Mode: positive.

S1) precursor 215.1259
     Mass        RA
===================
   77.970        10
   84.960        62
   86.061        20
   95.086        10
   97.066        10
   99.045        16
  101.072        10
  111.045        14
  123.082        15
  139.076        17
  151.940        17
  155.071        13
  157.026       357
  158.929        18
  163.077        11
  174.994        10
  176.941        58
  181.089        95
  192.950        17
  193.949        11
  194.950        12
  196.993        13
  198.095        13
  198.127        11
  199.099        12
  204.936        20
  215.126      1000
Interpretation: Ion formula probably C9H20NaO4+. Another ion of the same compound would help confirm this. RT = 1.9 min

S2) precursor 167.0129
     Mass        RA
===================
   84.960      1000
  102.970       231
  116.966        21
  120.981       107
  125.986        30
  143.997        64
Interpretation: Likely inorganic or metal-containing ion. Confidence 0.80. RT = 2.0 min

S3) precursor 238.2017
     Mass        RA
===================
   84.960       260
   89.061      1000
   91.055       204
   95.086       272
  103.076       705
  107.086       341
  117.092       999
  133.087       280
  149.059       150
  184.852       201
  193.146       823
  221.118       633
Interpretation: Ion formula probably C11H28NO4+. Confidence 0.69. RT = 1.9 min.
Peaks: 89.061 = C4H9O2+; 91.055 = C7H7+; 95.086 = C7H11+; 103.076 = C5H11O2+; 107.086 = C8H11+; 117.092 = C6H13O2+
Candidates for C11H24O4 [M+NH4]+, with the chance of each: 1-[2-[2-(2-ethoxyethoxy)ethoxy]ethoxy]propane, CCCOCCOCCOCCOCC: 0.24; other: 0.76

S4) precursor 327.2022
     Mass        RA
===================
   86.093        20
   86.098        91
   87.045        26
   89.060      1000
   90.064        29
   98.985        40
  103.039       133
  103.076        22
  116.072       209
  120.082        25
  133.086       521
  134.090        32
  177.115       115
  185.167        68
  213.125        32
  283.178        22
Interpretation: [M+H]+ of C14H30O8; best candidate, uncertain: heptaethylene glycol, OCCOCCOCCOCCOCCOCCOCCO. Another ion of the same compound would help confirm this. Confidence 0.54. RT = 1.8 min.
Peaks: 89.060 = C4H9O2+; 103.039 = C4H7O3+; 133.086 = C6H13O3+

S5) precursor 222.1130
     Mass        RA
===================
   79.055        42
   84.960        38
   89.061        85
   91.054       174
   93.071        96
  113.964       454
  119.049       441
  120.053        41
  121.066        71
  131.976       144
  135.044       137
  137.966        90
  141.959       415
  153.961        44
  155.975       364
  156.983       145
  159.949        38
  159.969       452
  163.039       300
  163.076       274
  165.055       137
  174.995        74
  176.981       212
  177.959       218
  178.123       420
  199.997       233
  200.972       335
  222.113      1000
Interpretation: Ion formula probably C12H16NO3+. RT = 1.9 min

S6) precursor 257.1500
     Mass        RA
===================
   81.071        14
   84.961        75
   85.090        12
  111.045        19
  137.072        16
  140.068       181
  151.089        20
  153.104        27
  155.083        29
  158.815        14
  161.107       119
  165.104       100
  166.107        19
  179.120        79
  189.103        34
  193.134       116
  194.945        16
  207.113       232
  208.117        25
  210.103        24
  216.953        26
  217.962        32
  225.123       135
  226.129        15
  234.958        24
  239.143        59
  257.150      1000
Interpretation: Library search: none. No confident formula. Neutral losses: CH4O to 225.123, CH2O2 + H2O to 193.134. Fragments with one fitting formula: 111.045 C6H7O2+, 81.071 C6H9+. RT = 1.9 min

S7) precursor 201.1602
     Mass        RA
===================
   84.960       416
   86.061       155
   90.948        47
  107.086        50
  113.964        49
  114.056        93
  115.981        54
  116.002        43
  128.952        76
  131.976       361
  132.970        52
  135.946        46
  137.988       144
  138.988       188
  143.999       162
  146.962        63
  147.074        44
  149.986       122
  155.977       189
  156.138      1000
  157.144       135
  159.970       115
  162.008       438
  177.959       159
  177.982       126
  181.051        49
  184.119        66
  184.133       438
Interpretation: Composition C10H21N2O2+; not identified further. Much of the strong signal is not assigned to this ion. RT = 2.0 min

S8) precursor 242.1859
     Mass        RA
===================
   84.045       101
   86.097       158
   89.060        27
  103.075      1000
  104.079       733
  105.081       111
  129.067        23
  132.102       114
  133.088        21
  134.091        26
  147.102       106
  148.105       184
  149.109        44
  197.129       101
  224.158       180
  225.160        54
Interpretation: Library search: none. No confident formula. Neutral losses: C2H7N to 197.129. Fragments with one fitting formula: 86.097 C5H12N+, 84.045 C4H6NO+. Commonly read as 86.097 (leucine or isoleucine immonium), though other structures fit. RT = 2.0 min

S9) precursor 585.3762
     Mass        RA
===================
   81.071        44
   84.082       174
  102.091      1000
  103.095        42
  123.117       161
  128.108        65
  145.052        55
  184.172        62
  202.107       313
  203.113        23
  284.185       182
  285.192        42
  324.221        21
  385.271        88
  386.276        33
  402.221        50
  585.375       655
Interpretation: Ion formula probably C30H53N2O9+. Confidence 0.69. RT = 1.9 min.
Peaks: 81.071 = C6H9+; 84.082 = C5H10N+; 102.091 = C5H12NO+; 123.117 = C9H15+; 128.108 = C7H14NO+; 202.107 = C9H16NO4+; 284.185 = C15H26NO4+; 385.271 = C20H37N2O5+; 585.375 = precursor
Candidates for C30H52N2O9 [M+H]+, with the chance of each: CC1(C)CC(OC(=O)CCC(=O)OC2CC(C)(C)N(CCOC(=O)CCC(=O)O)C(C)(C)C2)CC(C)(C)N1CCO (in silico): 0.10; other: 0.90

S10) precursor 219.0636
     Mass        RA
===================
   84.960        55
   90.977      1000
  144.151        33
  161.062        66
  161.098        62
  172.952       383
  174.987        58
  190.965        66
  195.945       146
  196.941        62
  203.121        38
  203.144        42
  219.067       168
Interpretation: Composition C10H12NaO4+; not identified further. Another ion of the same compound would help confirm this. Much of the strong signal is not assigned to this ion. RT = 1.9 min

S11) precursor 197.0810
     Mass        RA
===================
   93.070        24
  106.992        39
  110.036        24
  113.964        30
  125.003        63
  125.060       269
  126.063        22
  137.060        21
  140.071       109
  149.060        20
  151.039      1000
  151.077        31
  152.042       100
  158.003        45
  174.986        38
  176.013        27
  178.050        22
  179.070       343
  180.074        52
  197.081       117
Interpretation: [M+H]+ of C10H12O4; best candidate, uncertain: beta-Hydroxypropiovanillone, COc1cc(C(=O)CCO)ccc1O. Likely class: Organooxygen compounds. Confidence 0.56. RT = 1.9 min.
Peaks: 125.060 = C7H9O2+ (loss of C3H4O2); 151.039 = C8H7O3+ (loss of C2H6O); 179.070 = C10H11O3+ (loss of H2O); 197.081 = precursor
Candidates for C10H12O4 [M+H]+, with the chance of each: beta-Hydroxypropiovanillone, COc1cc(C(=O)CCO)ccc1O: 0.56; 3-hydroxy-1-(3-hydroxy-4-methoxyphenyl)propan-1-one, COc1ccc(C(=O)CCO)cc1O: 0.03; other: 0.41

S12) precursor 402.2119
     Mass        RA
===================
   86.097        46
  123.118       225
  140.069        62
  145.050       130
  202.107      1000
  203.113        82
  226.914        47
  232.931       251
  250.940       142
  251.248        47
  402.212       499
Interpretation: C19H32NO8+; most likely C19H31NO8 as [M+H]+. No structure assigned. A better scan would help confirm this. Confidence 0.83. RT = 1.8 min.
Peaks: 86.097 = C5H12N+; 145.050 = C6H9O4+; 202.107 = C9H16NO4+; 402.212 = precursor
Candidates for C19H31NO8 [M+H]+, with the chance of each: CC1(C)CC(OC(=O)CCC(=O)O)CC(C)(C)N1CCOC(=O)CCC(=O)O (in silico): 0.18; other: 0.82

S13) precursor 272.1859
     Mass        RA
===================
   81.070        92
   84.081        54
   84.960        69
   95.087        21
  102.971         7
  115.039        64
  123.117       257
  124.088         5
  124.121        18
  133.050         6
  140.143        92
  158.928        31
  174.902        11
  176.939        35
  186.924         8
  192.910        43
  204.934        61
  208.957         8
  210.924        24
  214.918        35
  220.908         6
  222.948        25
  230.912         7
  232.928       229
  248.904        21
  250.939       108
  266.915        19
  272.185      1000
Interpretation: C14H26NO4+; most likely C14H25NO4 as [M+H]+. No structure assigned. RT = 1.9 min

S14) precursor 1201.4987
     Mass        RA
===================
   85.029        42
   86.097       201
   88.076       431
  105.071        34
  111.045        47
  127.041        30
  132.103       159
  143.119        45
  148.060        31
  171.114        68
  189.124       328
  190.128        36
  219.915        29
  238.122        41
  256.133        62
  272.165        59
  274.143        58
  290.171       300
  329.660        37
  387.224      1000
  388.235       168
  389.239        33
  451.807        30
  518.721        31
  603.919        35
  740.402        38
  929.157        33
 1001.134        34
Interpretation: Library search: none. No confident formula. Fragments with one fitting formula: 88.076 C4H10NO+, 86.097 C5H12N+. Commonly read as 86.097 (leucine or isoleucine immonium), though other structures fit. RT = 2.0 min

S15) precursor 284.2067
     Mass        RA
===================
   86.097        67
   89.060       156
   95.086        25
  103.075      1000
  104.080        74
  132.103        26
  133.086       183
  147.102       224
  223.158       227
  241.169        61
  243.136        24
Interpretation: [M+NH4]+ of C12H26O6; best candidate, uncertain: 2,5,8,11,14,17-Hexaoxaoctadecane, COCCOCCOCCOCCOCCOC. Confidence 0.54. RT = 2.0 min.
Peaks: 89.060 = C4H9O2+; 103.075 = C5H11O2+; 133.086 = C6H13O3+; 147.102 = C7H15O3+
Candidates for C12H26O6 [M+NH4]+, with the chance of each: 2,5,8,11,14,17-Hexaoxaoctadecane, COCCOCCOCCOCCOCCOC: 0.54; other: 0.46

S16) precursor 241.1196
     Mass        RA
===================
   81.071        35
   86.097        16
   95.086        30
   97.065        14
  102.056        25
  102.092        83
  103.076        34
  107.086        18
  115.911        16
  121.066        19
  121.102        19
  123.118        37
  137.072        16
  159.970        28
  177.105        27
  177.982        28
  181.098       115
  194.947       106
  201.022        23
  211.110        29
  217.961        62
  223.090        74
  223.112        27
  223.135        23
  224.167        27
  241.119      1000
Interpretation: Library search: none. No confident formula. Neutral losses: C2H4O2 to 181.098. Fragments with one fitting formula: 123.118 C9H15+, 121.102 C9H13+, 121.066 C8H9O+, 107.086 C8H11+, 103.076 C5H11O2+, 102.092 C5H12NO+, 102.056 C4H8NO2+, 97.065 C6H9O+, 95.086 C7H11+, 86.097 C5H12N+, 81.071 C6H9+. RT = 1.8 min

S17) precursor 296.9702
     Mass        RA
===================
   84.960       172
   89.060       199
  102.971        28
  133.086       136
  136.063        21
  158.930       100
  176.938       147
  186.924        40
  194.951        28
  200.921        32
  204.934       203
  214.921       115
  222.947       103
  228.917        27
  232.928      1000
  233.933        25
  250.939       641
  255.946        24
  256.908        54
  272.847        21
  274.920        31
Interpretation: Likely inorganic or metal-containing ion. Confidence 0.80. RT = 1.9 min

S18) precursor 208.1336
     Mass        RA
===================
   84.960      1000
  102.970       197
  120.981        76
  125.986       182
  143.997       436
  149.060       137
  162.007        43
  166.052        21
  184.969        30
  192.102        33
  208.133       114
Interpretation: Ion formula probably C12H18NO2+. Much of the strong signal is not assigned to this ion. RT = 1.9 min

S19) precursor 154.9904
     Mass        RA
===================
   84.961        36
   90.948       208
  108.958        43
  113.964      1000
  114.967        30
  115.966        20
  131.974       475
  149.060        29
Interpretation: Likely inorganic or metal-containing ion. Confidence 0.80. RT = 1.9 min

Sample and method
Organism: Zea mays
Mass spectrometer: Q-Exactive
Preparation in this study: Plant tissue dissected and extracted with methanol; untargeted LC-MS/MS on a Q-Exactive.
Treatment: untreated control
Material: corn plant tissue
Extract: methanol
Title: Corn-Bacillus Interaction V
Keywords: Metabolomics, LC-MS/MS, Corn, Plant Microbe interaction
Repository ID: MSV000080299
